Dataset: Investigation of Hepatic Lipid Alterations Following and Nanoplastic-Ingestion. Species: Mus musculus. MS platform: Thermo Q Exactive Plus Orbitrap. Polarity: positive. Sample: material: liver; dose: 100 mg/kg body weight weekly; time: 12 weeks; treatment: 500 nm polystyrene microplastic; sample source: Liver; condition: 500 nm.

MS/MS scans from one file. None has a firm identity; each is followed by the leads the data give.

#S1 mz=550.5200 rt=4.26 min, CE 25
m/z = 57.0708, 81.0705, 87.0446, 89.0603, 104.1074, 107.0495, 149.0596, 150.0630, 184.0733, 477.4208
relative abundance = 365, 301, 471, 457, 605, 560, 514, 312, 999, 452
Small ions: 107.0495 C7H7O+, 104.1074 C5H14NO+, 89.0603 C4H9O2+, 87.0446 C4H7O2+, 81.0705 C6H9+. Possible markers: 104.1074 (choline), 89.0603 (polyethylene glycol unit). No confident formula. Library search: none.

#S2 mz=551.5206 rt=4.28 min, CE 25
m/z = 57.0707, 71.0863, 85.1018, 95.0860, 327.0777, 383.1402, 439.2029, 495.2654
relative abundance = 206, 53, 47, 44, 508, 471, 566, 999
Small ions: 71.0863 C5H11+, 57.0707 C4H9+. No confident formula. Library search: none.

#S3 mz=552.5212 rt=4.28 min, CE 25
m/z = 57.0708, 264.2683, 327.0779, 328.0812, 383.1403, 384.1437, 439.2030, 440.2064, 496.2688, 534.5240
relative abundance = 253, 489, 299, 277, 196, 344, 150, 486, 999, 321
Small ions: 57.0708 C4H9+. No confident formula. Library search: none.

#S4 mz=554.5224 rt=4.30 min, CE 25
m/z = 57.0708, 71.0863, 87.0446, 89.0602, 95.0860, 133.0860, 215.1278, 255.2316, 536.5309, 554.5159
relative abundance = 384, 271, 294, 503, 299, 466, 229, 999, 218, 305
Small ions: 95.0860 C7H11+, 89.0602 C4H9O2+, 87.0446 C4H7O2+, 71.0863 C5H11+. Possible markers: 89.0602 (polyethylene glycol unit). No confident formula. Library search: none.

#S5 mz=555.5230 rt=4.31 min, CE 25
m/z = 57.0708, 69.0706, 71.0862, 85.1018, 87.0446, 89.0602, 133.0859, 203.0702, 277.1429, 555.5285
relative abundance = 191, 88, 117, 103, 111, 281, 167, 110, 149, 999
Small ions: 89.0602 C4H9O2+, 87.0446 C4H7O2+, 85.1018 C6H13+, 71.0862 C5H11+, 69.0706 C5H9+. Possible markers: 89.0602 (polyethylene glycol unit). No confident formula. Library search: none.

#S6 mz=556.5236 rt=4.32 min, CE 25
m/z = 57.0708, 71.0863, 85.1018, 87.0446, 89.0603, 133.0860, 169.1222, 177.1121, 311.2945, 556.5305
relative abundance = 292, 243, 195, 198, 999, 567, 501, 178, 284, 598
Small ions: 89.0603 C4H9O2+, 87.0446 C4H7O2+, 85.1018 C6H13+, 71.0863 C5H11+. Possible markers: 89.0603 (polyethylene glycol unit). No confident formula. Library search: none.

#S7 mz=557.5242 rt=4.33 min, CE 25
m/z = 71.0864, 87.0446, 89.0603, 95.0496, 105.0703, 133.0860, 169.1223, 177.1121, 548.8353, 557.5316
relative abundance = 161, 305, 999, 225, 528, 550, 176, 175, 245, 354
Small ions: 105.0703 C8H9+, 95.0496 C6H7O+, 89.0603 C4H9O2+, 87.0446 C4H7O2+, 71.0864 C5H11+. Possible markers: 89.0603 (polyethylene glycol unit). No confident formula. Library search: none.

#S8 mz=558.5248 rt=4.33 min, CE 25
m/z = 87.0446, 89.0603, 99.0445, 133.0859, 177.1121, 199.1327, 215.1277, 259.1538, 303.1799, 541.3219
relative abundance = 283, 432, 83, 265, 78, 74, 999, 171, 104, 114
Small ions: 99.0445 C5H7O2+, 89.0603 C4H9O2+, 87.0446 C4H7O2+. Possible markers: 89.0603 (polyethylene glycol unit). No confident formula. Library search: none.

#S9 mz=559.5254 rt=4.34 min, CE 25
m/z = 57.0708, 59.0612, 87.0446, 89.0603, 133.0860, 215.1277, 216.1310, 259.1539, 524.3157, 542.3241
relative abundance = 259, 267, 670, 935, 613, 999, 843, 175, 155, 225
Small ions: 89.0603 C4H9O2+, 87.0446 C4H7O2+, 59.0612 C2H7N2+. Possible markers: 89.0603 (polyethylene glycol unit). No confident formula. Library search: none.

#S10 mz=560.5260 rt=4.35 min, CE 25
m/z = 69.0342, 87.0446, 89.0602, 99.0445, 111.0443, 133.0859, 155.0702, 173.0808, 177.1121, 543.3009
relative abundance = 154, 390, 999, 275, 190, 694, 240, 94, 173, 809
Small ions: 99.0445 C5H7O2+, 89.0602 C4H9O2+, 87.0446 C4H7O2+, 69.0342 C4H5O+. Possible markers: 89.0602 (polyethylene glycol unit). No confident formula. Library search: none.

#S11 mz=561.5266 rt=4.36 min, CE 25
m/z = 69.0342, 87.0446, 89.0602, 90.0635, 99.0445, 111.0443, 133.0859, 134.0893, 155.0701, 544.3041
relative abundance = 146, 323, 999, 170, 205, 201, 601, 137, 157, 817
Small ions: 99.0445 C5H7O2+, 89.0602 C4H9O2+, 87.0446 C4H7O2+, 69.0342 C4H5O+. Possible markers: 89.0602 (polyethylene glycol unit). No confident formula. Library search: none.

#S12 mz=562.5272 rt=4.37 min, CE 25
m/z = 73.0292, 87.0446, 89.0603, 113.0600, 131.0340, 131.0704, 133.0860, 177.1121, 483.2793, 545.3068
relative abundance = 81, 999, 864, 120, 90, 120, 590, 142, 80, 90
Small ions: 89.0603 C4H9O2+, 87.0446 C4H7O2+, 73.0292 C3H5O2+. Possible markers: 89.0603 (polyethylene glycol unit). No confident formula. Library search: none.

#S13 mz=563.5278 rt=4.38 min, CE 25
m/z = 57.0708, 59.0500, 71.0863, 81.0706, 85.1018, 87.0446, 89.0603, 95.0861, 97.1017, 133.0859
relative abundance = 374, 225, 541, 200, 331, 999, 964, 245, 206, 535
Small ions: 97.1017 C7H13+, 95.0861 C7H11+, 89.0603 C4H9O2+, 87.0446 C4H7O2+, 85.1018 C6H13+, 81.0706 C6H9+, 71.0863 C5H11+, 59.0500 C3H7O+, 57.0708 C4H9+. Possible markers: 89.0603 (polyethylene glycol unit). No confident formula. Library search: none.

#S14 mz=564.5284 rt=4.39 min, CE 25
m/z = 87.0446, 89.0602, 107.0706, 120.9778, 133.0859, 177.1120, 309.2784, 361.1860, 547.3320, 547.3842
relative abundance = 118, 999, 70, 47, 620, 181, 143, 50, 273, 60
Small ions: 107.0706 C4H11O3+, 89.0602 C4H9O2+, 87.0446 C4H7O2+. Possible markers: 89.0602 (polyethylene glycol unit). No confident formula. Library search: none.

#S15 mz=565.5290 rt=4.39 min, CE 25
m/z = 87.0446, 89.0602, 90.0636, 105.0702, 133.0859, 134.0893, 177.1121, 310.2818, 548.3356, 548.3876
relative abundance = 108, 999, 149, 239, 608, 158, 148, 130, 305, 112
Small ions: 105.0702 C8H9+, 89.0602 C4H9O2+, 87.0446 C4H7O2+. Possible markers: 89.0602 (polyethylene glycol unit). No confident formula. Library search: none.

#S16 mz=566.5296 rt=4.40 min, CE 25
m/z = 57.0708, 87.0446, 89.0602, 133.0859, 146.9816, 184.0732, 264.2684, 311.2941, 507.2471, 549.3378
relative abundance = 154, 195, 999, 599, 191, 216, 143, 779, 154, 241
Small ions: 89.0602 C4H9O2+, 87.0446 C4H7O2+. Possible markers: 89.0602 (polyethylene glycol unit). No confident formula. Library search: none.

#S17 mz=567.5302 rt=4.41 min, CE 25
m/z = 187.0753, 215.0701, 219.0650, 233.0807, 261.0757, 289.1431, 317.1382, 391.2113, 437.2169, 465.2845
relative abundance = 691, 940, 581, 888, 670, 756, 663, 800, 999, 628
No confident formula. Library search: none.

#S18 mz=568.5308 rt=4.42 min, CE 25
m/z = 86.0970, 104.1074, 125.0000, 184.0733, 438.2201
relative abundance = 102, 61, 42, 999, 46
Small ions: 104.1074 C5H14NO+, 86.0970 C5H12N+. No confident formula. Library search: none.

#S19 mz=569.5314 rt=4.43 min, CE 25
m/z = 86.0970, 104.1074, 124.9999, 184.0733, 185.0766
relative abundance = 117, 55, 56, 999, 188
Small ions: 104.1074 C5H14NO+, 86.0970 C5H12N+. No confident formula. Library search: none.

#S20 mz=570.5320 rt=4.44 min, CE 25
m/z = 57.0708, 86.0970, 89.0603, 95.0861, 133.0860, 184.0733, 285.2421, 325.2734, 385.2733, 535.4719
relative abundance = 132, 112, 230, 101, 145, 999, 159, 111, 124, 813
Small ions: 95.0861 C7H11+, 89.0603 C4H9O2+, 86.0970 C5H12N+. Possible markers: 89.0603 (polyethylene glycol unit). No confident formula. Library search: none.

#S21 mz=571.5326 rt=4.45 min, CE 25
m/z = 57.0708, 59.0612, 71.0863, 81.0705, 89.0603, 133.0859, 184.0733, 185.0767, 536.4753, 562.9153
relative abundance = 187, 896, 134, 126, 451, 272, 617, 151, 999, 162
Small ions: 89.0603 C4H9O2+, 81.0705 C6H9+, 71.0863 C5H11+, 59.0612 C2H7N2+. Possible markers: 89.0603 (polyethylene glycol unit). No confident formula. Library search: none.

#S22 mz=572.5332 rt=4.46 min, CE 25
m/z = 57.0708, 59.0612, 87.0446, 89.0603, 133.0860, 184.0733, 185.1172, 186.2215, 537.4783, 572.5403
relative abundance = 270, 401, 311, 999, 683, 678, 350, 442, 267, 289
Small ions: 89.0603 C4H9O2+, 87.0446 C4H7O2+, 59.0612 C2H7N2+. Possible markers: 89.0603 (polyethylene glycol unit). No confident formula. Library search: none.

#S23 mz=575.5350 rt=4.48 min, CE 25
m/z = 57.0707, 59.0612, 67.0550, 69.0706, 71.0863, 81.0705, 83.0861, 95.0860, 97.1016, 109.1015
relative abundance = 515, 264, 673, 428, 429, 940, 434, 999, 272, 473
Small ions: 109.1015 C8H13+, 97.1016 C7H13+, 95.0860 C7H11+, 83.0861 C6H11+, 81.0705 C6H9+, 71.0863 C5H11+, 69.0706 C5H9+, 67.0550 C5H7+, 59.0612 C2H7N2+, 57.0707 C4H9+. No confident formula. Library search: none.

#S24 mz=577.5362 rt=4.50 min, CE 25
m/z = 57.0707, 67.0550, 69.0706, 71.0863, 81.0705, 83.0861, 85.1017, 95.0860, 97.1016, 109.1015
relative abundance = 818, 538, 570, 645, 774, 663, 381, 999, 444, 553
Candidate ion formulas, none certain: C41H69O+ (77% of fragment height). Top candidate: [M+H]+ of C41H68O. If C41H69O+: main product ions: 109.1015 C8H13+, 97.1016 C7H13+, 95.0860 C7H11+, 85.1017 C6H13+, 83.0861 C6H11+, 81.0705 C6H9+, 71.0863 C5H11+, 69.0706 C5H9+, 67.0550 C5H7+, 57.0707 C4H9+. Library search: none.

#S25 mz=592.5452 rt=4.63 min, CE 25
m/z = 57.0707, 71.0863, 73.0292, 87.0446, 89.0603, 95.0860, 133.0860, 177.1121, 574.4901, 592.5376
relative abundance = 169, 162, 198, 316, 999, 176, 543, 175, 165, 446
Small ions: 95.0860 C7H11+, 89.0603 C4H9O2+, 87.0446 C4H7O2+, 73.0292 C3H5O2+, 71.0863 C5H11+, 57.0707 C4H9+. Possible markers: 89.0603 (polyethylene glycol unit). No confident formula. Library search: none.

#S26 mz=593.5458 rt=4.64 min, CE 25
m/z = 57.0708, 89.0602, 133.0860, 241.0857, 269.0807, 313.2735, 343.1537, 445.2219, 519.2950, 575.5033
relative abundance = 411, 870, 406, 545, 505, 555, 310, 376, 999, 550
Small ions: 89.0602 C4H9O2+. Possible markers: 89.0602 (polyethylene glycol unit). No confident formula. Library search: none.

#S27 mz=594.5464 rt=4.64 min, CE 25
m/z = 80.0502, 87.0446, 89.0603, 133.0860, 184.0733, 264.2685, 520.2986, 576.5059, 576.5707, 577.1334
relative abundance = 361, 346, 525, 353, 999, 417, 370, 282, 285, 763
Small ions: 89.0603 C4H9O2+, 87.0446 C4H7O2+, 80.0502 C5H6N+. Possible markers: 89.0603 (polyethylene glycol unit). No confident formula. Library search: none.

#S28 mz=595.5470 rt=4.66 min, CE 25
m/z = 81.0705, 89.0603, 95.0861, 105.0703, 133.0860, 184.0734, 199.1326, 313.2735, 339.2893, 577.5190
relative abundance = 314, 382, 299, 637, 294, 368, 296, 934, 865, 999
Small ions: 105.0703 C8H9+, 95.0861 C7H11+, 89.0603 C4H9O2+, 81.0705 C6H9+. Possible markers: 89.0603 (polyethylene glycol unit). No confident formula. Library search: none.

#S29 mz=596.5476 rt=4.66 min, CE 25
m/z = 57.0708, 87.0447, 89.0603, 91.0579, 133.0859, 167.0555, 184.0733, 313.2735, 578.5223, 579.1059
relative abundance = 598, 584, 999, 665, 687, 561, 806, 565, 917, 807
Small ions: 89.0603 C4H9O2+, 87.0447 C4H7O2+. Possible markers: 89.0603 (polyethylene glycol unit). No confident formula. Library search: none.

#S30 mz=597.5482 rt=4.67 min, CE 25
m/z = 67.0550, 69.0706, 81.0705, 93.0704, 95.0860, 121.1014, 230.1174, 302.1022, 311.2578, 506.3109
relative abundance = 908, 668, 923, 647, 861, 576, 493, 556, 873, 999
Small ions: 95.0860 C7H11+, 93.0704 C7H9+, 81.0705 C6H9+, 69.0706 C5H9+, 67.0550 C5H7+. No confident formula. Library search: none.

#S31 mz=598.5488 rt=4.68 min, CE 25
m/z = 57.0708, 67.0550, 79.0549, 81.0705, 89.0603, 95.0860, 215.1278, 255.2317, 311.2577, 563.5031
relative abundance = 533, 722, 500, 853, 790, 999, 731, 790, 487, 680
Small ions: 95.0860 C7H11+, 89.0603 C4H9O2+, 81.0705 C6H9+, 79.0549 C6H7+, 67.0550 C5H7+. Possible markers: 89.0603 (polyethylene glycol unit). No confident formula. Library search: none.

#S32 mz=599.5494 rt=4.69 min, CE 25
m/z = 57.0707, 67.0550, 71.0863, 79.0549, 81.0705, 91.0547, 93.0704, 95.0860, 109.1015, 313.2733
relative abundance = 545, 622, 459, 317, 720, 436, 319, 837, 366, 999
Small ions: 109.1015 C8H13+, 95.0860 C7H11+, 93.0704 C7H9+, 91.0547 C7H7+, 81.0705 C6H9+, 79.0549 C6H7+, 71.0863 C5H11+, 67.0550 C5H7+, 57.0707 C4H9+. Possible markers: 91.0547 (benzyl or tropylium). No confident formula. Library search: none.

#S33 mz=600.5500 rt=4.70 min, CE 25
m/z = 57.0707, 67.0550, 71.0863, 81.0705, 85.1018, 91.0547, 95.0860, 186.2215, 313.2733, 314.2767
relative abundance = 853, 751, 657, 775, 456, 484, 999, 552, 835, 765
Small ions: 95.0860 C7H11+, 91.0547 C7H7+, 85.1018 C6H13+, 81.0705 C6H9+, 71.0863 C5H11+, 67.0550 C5H7+, 57.0707 C4H9+. Possible markers: 91.0547 (benzyl or tropylium). No confident formula. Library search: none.

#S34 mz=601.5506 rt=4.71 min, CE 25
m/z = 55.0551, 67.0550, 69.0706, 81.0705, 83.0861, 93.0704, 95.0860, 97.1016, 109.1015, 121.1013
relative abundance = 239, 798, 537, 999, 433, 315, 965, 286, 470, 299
Small ions: 109.1015 C8H13+, 97.1016 C7H13+, 95.0860 C7H11+, 93.0704 C7H9+, 83.0861 C6H11+, 81.0705 C6H9+, 69.0706 C5H9+, 67.0550 C5H7+. No confident formula. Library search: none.
